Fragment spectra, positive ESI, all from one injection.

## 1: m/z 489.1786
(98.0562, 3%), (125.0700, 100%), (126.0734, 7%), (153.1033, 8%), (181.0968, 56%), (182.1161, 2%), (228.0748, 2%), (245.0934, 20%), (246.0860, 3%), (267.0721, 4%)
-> Best ion formula, uncertain: C20H33N4O6S2+. (p = 0.81). It comes off at 3.7 min.
Peak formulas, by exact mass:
181.0968 = C9H13N2O2+
153.1033 = C8H13N2O+
125.0700 = C6H9N2O+
Structure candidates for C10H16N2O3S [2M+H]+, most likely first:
0.30 Cyclo(L-Pro-OMet), C[S+]([O-])CCC1NC(=O)C2CCCN2C1=O
0.70 something else

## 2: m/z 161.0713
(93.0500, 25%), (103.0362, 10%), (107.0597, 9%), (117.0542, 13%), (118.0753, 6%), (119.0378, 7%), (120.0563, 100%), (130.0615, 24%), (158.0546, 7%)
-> Candidate ion formulas, none certain: C9H9N2O+, score 0.70. Top candidate: [M+H]+ of C9H8N2O. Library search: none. It comes off at 4.5 min.

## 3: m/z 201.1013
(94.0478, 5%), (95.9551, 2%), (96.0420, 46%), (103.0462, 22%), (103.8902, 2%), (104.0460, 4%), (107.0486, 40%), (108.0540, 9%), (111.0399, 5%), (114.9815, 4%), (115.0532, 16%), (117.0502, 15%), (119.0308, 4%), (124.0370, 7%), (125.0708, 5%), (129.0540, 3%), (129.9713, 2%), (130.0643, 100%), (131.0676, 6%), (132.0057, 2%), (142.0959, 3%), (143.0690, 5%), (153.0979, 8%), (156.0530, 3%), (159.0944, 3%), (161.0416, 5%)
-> Best ion formula, uncertain: C12H13N2O+. This ion alone may not settle the call. (p = 0.64). It comes off at 3.4 min.
Peak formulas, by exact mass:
130.0643 = C9H8N+
125.0708 = C6H9N2O+
115.0532 = C9H7+
107.0486 = C7H7O+
96.0420 = C5H6NO+

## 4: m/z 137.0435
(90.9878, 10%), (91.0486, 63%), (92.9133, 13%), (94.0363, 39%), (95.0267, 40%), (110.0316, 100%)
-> Neutral losses: HCN to 110.0316, HNCO to 94.0363. No formula scored well. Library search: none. It comes off at 2.6 min.

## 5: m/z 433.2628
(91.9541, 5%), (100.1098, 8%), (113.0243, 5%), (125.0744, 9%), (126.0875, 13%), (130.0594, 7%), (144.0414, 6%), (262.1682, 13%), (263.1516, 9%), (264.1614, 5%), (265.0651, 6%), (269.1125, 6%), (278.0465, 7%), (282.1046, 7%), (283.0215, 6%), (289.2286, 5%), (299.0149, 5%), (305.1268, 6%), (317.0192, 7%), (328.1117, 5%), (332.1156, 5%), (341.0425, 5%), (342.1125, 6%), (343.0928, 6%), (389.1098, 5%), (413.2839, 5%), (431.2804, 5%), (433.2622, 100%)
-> Low-mass fragments fit 113.0243 C5H5O3+, 100.1098 C6H14N+. No formula scored well. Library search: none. It comes off at 3.4 min.

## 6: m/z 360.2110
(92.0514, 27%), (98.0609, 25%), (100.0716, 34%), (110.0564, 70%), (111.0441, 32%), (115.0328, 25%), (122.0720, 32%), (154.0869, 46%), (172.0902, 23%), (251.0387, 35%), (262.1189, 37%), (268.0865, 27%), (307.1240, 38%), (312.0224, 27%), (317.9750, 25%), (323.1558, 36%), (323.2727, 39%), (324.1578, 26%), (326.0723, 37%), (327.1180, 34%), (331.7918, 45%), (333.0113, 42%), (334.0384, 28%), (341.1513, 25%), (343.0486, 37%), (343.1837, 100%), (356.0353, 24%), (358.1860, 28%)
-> Neutral losses: NH3 to 343.1837. Candidate ion formulas, none certain: C16H30N3O6+, score 0.37. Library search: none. It comes off at 4.1 min.

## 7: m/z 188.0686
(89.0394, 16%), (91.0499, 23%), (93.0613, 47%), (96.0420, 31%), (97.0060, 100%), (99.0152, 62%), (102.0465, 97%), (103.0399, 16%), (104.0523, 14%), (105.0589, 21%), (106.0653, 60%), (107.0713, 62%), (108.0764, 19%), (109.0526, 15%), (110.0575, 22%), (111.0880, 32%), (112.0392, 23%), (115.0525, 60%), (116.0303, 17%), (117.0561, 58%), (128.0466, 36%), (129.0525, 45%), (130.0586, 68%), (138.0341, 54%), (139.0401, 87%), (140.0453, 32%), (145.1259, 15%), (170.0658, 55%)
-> Neutral losses: C2H4O2 to 128.0466, C3H9NO2 to 97.0060. No formula scored well. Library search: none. It comes off at 4.6 min.

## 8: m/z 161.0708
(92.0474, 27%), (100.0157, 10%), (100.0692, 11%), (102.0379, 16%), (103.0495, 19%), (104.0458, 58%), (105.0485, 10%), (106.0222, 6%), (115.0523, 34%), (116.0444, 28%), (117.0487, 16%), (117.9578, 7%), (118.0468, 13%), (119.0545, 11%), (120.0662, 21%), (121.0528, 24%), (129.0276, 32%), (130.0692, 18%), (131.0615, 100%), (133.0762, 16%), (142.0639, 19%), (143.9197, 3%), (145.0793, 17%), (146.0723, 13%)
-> Ion C9H9N2O+, likely [M+H]+ of C9H8N2O; structure open. Some main peaks are unassigned, so the spectrum may be mixed. It comes off at 2.1 min.

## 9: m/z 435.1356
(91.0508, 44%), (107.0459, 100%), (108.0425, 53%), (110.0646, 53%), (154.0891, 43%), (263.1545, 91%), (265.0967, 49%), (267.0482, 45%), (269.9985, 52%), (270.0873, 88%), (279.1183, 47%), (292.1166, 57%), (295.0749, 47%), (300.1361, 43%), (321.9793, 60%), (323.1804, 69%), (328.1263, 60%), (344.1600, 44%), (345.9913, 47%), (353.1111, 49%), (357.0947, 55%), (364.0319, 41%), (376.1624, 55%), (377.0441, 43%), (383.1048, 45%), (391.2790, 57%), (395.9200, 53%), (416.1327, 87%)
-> No formula scored well. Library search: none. It comes off at 4.4 min.

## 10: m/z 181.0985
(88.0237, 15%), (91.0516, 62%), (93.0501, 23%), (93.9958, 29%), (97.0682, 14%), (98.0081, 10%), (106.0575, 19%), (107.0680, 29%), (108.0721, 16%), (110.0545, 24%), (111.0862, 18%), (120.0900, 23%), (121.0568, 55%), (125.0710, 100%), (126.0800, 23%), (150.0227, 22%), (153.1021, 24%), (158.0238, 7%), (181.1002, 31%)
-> The ion at 91.0516 would be the monomer if this is a proton-bound dimer. Neutral losses: CO to 153.1021. No formula scored well. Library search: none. It comes off at 3.8 min.

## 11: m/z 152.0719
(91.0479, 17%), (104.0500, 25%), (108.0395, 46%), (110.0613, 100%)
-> Best ion formula, uncertain: C8H10NO2+. (p = 0.64). It comes off at 3.3 min.
Peak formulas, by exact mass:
110.0613 = C6H8NO+
104.0500 = C7H6N+
Structure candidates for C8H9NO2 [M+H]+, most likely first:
0.34 Acetaminophen, CC(=O)Nc1ccc(O)cc1
0.66 something else

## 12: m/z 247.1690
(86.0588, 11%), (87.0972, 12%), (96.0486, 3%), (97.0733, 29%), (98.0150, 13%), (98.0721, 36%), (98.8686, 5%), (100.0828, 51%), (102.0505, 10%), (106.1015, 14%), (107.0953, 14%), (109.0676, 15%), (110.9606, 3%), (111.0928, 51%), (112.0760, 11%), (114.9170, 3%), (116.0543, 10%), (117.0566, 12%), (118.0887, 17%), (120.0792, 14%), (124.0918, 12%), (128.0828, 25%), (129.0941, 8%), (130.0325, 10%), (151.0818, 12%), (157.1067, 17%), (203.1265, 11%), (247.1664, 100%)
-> Low-mass fragments fit 111.0928 C6H11N2+. No formula scored well. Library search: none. It comes off at 1.9 min.

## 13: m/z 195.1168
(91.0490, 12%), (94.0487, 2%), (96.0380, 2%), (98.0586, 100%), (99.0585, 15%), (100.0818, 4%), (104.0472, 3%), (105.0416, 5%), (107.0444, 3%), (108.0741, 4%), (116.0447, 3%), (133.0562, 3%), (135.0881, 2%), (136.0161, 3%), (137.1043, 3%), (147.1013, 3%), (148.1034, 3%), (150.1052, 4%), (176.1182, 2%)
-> Candidate ion formulas, none certain: C7H19N2O2S+, score 0.12. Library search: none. It comes off at 4.6 min.

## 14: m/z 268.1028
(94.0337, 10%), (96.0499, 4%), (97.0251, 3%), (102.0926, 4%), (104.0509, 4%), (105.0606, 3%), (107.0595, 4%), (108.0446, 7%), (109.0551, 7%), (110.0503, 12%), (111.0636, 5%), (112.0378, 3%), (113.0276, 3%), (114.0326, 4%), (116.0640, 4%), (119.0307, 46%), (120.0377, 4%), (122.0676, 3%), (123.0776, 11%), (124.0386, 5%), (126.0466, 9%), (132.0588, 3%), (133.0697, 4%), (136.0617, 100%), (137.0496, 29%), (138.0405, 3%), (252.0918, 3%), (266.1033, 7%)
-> [M+H]+ of C10H13N5O4; a weak lead is Adenosine, Nc1ncnc2c1ncn2C1OC(CO)C(O)C1O or something close to it. (p = 0.55). It comes off at 2.6 min.
Peak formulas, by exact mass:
136.0617 = C5H6N5+
124.0386 = C6H6NO2+
108.0446 = C6H6NO+
104.0509 = C7H6N+
Structure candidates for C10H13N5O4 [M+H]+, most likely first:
0.25 Adenosine, Nc1ncnc2c1ncn2C1OC(CO)C(O)C1O
0.06 2-(hydroxymethyl)-5-(2-imino-1H-purin-9-yl)oxolane-3,4-diol, N=c1nc2c(c[nH]1)ncn2C1OC(CO)C(O)C1O
0.04 2-(6-aminopurin-9-yl)-5-(hydroxymethyl)oxolane-2,4-diol, Nc1ncnc2c1ncn2C1(O)CC(O)C(CO)O1
0.03 2-(6-aminopurin-9-yl)-5-methoxyoxolane-3,4-diol, COC1OC(n2cnc3c(N)ncnc32)C(O)C1O
0.62 something else

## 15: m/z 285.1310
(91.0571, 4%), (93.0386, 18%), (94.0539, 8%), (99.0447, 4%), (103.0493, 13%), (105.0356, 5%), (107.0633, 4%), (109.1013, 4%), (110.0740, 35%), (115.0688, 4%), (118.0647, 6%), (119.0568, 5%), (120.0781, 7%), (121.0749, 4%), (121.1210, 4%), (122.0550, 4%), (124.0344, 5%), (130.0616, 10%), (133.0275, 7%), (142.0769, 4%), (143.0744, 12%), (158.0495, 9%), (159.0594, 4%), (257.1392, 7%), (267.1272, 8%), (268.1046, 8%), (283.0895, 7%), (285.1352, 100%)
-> Neutral losses: NH3 to 268.1046. Low-mass fragments fit 109.1013 C8H13+. No formula scored well. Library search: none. It comes off at 4.6 min.

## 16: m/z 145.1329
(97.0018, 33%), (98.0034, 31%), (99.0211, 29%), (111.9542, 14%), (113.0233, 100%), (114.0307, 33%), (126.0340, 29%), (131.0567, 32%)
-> Best ion formula, uncertain: C7H17N2O+. Some main peaks are unassigned, so the spectrum may be mixed. It comes off at 4.3 min.

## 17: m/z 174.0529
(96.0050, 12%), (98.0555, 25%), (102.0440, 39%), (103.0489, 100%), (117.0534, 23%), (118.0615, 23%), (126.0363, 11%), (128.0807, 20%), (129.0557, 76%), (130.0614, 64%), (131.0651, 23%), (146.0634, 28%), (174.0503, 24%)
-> Neutral losses: CO2 to 130.0614, C6H6 to 96.0050. Low-mass fragments fit 117.0534 C5H9O3+. No formula scored well. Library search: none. It comes off at 2.3 min.

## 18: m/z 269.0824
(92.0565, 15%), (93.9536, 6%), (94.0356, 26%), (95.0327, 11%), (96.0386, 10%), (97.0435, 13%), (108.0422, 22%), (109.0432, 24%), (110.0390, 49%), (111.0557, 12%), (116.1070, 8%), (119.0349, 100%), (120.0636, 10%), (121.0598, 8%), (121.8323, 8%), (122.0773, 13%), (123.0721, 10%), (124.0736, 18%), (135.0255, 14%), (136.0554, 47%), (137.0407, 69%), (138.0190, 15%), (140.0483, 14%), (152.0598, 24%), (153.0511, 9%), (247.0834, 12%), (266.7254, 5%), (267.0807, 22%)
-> Neutral losses: C5H8O4 to 137.0407. Low-mass fragments fit 120.0636 C4H10NO3+, 111.0557 C5H7N2O+. No formula scored well. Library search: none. It comes off at 2.8 min.

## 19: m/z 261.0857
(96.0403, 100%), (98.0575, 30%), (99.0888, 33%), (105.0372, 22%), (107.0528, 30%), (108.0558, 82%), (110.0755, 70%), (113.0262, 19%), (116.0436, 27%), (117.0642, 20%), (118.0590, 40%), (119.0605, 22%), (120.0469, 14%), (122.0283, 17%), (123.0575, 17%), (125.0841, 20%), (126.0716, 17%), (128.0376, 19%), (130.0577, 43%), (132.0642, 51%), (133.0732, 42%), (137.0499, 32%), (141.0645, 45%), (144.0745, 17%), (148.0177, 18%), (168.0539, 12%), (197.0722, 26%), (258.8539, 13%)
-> Low-mass fragments fit 144.0745 C5H10N3O2+, 132.0642 C5H10NO3+. No formula scored well. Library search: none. It comes off at 2.2 min.

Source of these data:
Organism: Bacteria (unidentified marine isolate)
Mass spectrometer: micrOTOF-Q II
Preparation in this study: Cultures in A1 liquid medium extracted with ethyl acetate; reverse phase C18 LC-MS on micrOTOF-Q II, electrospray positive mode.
Sample metadata: insecticidal activity class: C; medium: A1 liquid medium; material: bacterial culture extract; method: C18 reverse phase, ESI positive, micrOTOF-Q II; extract: ethyl acetate
Dataset: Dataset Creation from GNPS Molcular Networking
Tags: Marine, Bacteria
Accession: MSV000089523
